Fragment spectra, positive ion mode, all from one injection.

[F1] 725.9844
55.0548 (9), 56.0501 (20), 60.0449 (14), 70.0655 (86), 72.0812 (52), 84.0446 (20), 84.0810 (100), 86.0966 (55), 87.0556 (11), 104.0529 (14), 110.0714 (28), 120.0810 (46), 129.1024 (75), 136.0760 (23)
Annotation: Low-mass fragments fit 136.0760 C8H10NO+, 129.1024 C6H13N2O+, 120.0810 C8H10N+, 110.0714 C5H8N3+, 87.0556 C3H7N2O+, 86.0966 C5H12N+, 84.0810 C5H10N+, 84.0446 C4H6NO+, 72.0812 C4H10N+, 70.0655 C4H8N+, 60.0449 C2H6NO+, 56.0501 C3H6N+, 55.0548 C4H7+. tR 4.4 min.

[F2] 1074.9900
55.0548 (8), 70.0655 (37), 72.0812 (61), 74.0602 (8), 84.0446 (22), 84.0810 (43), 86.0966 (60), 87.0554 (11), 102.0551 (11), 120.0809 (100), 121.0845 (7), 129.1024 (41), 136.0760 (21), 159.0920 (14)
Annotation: Low-mass fragments fit 159.0920 C10H11N2+, 136.0760 C8H10NO+, 129.1024 C6H13N2O+, 120.0809 C8H10N+, 102.0551 C4H8NO2+, 87.0554 C3H7N2O+, 86.0966 C5H12N+, 84.0810 C5H10N+, 84.0446 C4H6NO+, 74.0602 C3H8NO+, 72.0812 C4H10N+, 70.0655 C4H8N+, 55.0548 C4H7+. tR 4.2 min.

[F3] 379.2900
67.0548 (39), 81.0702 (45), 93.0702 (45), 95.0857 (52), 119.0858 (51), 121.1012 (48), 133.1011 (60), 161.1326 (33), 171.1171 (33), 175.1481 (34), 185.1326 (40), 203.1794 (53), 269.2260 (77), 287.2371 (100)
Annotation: Low-mass fragments fit 171.1171 C13H15+, 161.1326 C12H17+, 133.1011 C10H13+, 121.1012 C9H13+, 119.0858 C9H11+, 95.0857 C7H11+, 93.0702 C7H9+, 81.0702 C6H9+, 67.0548 C5H7+. tR 7.1 min.

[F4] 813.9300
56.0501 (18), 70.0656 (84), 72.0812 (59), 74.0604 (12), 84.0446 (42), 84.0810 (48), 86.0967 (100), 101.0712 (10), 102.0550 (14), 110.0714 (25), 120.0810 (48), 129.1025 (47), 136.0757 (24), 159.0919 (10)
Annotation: Low-mass fragments fit 159.0919 C10H11N2+, 136.0757 C8H10NO+, 129.1025 C6H13N2O+, 120.0810 C8H10N+, 110.0714 C5H8N3+, 102.0550 C4H8NO2+, 101.0712 C4H9N2O+, 86.0967 C5H12N+, 84.0810 C5H10N+, 84.0446 C4H6NO+, 74.0604 C3H8NO+, 72.0812 C4H10N+, 70.0656 C4H8N+, 56.0501 C3H6N+. tR 5.5 min.

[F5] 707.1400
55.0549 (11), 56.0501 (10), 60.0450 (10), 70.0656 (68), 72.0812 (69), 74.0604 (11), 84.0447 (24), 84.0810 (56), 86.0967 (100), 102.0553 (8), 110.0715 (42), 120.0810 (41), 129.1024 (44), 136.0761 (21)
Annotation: Low-mass fragments fit 136.0761 C8H10NO+, 129.1024 C6H13N2O+, 120.0810 C8H10N+, 110.0715 C5H8N3+, 102.0553 C4H8NO2+, 86.0967 C5H12N+, 84.0810 C5H10N+, 84.0447 C4H6NO+, 74.0604 C3H8NO+, 72.0812 C4H10N+, 70.0656 C4H8N+, 60.0450 C2H6NO+, 56.0501 C3H6N+, 55.0549 C4H7+. tR 4.7 min.

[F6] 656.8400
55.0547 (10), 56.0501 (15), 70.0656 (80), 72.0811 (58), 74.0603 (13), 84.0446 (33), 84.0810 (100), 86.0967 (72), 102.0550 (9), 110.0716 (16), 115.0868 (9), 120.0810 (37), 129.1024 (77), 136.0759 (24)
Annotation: Low-mass fragments fit 136.0759 C8H10NO+, 129.1024 C6H13N2O+, 120.0810 C8H10N+, 115.0868 C5H11N2O+, 110.0716 C5H8N3+, 102.0550 C4H8NO2+, 86.0967 C5H12N+, 84.0810 C5H10N+, 84.0446 C4H6NO+, 74.0603 C3H8NO+, 72.0811 C4H10N+, 70.0656 C4H8N+, 56.0501 C3H6N+, 55.0547 C4H7+. tR 3.8 min.

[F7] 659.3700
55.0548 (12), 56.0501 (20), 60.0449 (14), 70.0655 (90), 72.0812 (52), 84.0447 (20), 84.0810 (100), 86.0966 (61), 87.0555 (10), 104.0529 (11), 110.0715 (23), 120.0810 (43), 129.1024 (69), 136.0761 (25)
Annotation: Low-mass fragments fit 136.0761 C8H10NO+, 129.1024 C6H13N2O+, 120.0810 C8H10N+, 110.0715 C5H8N3+, 87.0555 C3H7N2O+, 86.0966 C5H12N+, 84.0810 C5H10N+, 84.0447 C4H6NO+, 72.0812 C4H10N+, 70.0655 C4H8N+, 60.0449 C2H6NO+, 56.0501 C3H6N+, 55.0548 C4H7+. tR 4.3 min.

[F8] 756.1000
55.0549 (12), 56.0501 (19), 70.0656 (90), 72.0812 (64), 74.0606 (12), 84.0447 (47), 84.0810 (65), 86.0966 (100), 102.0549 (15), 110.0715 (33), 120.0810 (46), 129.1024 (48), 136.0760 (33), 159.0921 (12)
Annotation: Low-mass fragments fit 159.0921 C10H11N2+, 136.0760 C8H10NO+, 129.1024 C6H13N2O+, 120.0810 C8H10N+, 110.0715 C5H8N3+, 102.0549 C4H8NO2+, 86.0966 C5H12N+, 84.0810 C5H10N+, 84.0447 C4H6NO+, 74.0606 C3H8NO+, 72.0812 C4H10N+, 70.0656 C4H8N+, 56.0501 C3H6N+, 55.0549 C4H7+. tR 4.6 min.

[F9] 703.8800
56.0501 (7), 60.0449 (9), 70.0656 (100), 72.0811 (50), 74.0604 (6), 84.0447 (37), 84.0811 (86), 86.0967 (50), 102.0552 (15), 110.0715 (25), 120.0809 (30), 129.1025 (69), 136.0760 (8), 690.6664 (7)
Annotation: Low-mass fragments fit 136.0760 C8H10NO+, 129.1025 C6H13N2O+, 120.0809 C8H10N+, 110.0715 C5H8N3+, 102.0552 C4H8NO2+, 86.0967 C5H12N+, 84.0811 C5H10N+, 84.0447 C4H6NO+, 74.0604 C3H8NO+, 72.0811 C4H10N+, 70.0656 C4H8N+, 60.0449 C2H6NO+, 56.0501 C3H6N+. tR 3.7 min.

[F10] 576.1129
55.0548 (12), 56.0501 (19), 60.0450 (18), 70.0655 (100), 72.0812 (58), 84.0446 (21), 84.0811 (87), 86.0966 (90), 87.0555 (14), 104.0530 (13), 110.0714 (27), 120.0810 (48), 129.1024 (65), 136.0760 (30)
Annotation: Low-mass fragments fit 136.0760 C8H10NO+, 129.1024 C6H13N2O+, 120.0810 C8H10N+, 110.0714 C5H8N3+, 87.0555 C3H7N2O+, 86.0966 C5H12N+, 84.0811 C5H10N+, 84.0446 C4H6NO+, 72.0812 C4H10N+, 70.0655 C4H8N+, 60.0450 C2H6NO+, 56.0501 C3H6N+, 55.0548 C4H7+. tR 4.4 min.

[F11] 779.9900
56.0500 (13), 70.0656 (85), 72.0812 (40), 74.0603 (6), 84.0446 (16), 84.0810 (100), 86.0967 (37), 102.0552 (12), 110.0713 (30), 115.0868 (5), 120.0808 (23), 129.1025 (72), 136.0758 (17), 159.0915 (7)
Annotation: Low-mass fragments fit 159.0915 C10H11N2+, 136.0758 C8H10NO+, 129.1025 C6H13N2O+, 120.0808 C8H10N+, 110.0713 C5H8N3+, 102.0552 C4H8NO2+, 86.0967 C5H12N+, 84.0810 C5H10N+, 84.0446 C4H6NO+, 74.0603 C3H8NO+, 72.0812 C4H10N+, 70.0656 C4H8N+, 56.0500 C3H6N+. tR 3.6 min.

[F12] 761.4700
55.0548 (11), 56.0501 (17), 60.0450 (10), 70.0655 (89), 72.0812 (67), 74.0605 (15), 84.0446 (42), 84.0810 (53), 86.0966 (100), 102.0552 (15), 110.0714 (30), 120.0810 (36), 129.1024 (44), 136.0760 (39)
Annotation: Low-mass fragments fit 136.0760 C8H10NO+, 129.1024 C6H13N2O+, 120.0810 C8H10N+, 110.0714 C5H8N3+, 102.0552 C4H8NO2+, 86.0966 C5H12N+, 84.0810 C5H10N+, 84.0446 C4H6NO+, 74.0605 C3H8NO+, 72.0812 C4H10N+, 70.0655 C4H8N+, 60.0450 C2H6NO+, 56.0501 C3H6N+, 55.0548 C4H7+. tR 4.4 min.

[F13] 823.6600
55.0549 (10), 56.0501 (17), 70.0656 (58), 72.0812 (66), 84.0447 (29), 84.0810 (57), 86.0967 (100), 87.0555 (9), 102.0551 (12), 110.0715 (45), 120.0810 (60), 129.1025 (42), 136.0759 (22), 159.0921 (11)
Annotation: Low-mass fragments fit 159.0921 C10H11N2+, 136.0759 C8H10NO+, 129.1025 C6H13N2O+, 120.0810 C8H10N+, 110.0715 C5H8N3+, 102.0551 C4H8NO2+, 87.0555 C3H7N2O+, 86.0967 C5H12N+, 84.0810 C5H10N+, 84.0447 C4H6NO+, 72.0812 C4H10N+, 70.0656 C4H8N+, 56.0501 C3H6N+, 55.0549 C4H7+. tR 4.9 min.

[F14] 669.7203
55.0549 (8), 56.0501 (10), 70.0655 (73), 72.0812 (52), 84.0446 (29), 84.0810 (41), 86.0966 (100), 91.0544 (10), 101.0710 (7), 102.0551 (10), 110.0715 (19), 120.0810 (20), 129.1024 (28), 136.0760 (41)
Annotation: Low-mass fragments fit 136.0760 C8H10NO+, 129.1024 C6H13N2O+, 120.0810 C8H10N+, 110.0715 C5H8N3+, 102.0551 C4H8NO2+, 101.0710 C4H9N2O+, 91.0544 C7H7+, 86.0966 C5H12N+, 84.0810 C5H10N+, 84.0446 C4H6NO+, 72.0812 C4H10N+, 70.0655 C4H8N+, 56.0501 C3H6N+, 55.0549 C4H7+. tR 4.6 min.

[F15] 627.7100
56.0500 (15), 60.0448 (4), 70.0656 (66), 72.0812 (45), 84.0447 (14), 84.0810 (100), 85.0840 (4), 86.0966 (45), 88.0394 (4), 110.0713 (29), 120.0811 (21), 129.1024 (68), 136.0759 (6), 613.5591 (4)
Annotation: Low-mass fragments fit 136.0759 C8H10NO+, 129.1024 C6H13N2O+, 120.0811 C8H10N+, 110.0713 C5H8N3+, 86.0966 C5H12N+, 84.0810 C5H10N+, 84.0447 C4H6NO+, 72.0812 C4H10N+, 70.0656 C4H8N+, 56.0500 C3H6N+. tR 3.5 min.

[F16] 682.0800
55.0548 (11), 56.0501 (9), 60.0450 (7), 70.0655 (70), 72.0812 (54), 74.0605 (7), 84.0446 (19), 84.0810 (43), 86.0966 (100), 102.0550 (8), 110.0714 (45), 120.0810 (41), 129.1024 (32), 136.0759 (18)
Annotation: Low-mass fragments fit 136.0759 C8H10NO+, 129.1024 C6H13N2O+, 120.0810 C8H10N+, 110.0714 C5H8N3+, 102.0550 C4H8NO2+, 86.0966 C5H12N+, 84.0810 C5H10N+, 84.0446 C4H6NO+, 74.0605 C3H8NO+, 72.0812 C4H10N+, 70.0655 C4H8N+, 60.0450 C2H6NO+, 56.0501 C3H6N+, 55.0548 C4H7+. tR 4.7 min.

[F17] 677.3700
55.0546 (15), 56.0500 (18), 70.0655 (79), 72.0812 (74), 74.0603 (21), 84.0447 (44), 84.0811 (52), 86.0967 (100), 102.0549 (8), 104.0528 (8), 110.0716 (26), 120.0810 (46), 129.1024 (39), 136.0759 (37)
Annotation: Low-mass fragments fit 136.0759 C8H10NO+, 129.1024 C6H13N2O+, 120.0810 C8H10N+, 110.0716 C5H8N3+, 102.0549 C4H8NO2+, 86.0967 C5H12N+, 84.0811 C5H10N+, 84.0447 C4H6NO+, 74.0603 C3H8NO+, 72.0812 C4H10N+, 70.0655 C4H8N+, 56.0500 C3H6N+, 55.0546 C4H7+. tR 4.9 min.

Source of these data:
Species: Mus musculus
Acquired on: Q Exactive
Study design: Mice received a single intraperitoneal dose of ampicillin, vancomycin or PBS control, and gut and other organ samples were collected 1 or 6 days later. The study examines how antibiotics alter the metabolome across body sites. These plates cover gut samples.
Sample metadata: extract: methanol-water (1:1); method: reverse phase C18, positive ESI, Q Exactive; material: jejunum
Study: ABX 3D Mouse Plates 1-16
Repository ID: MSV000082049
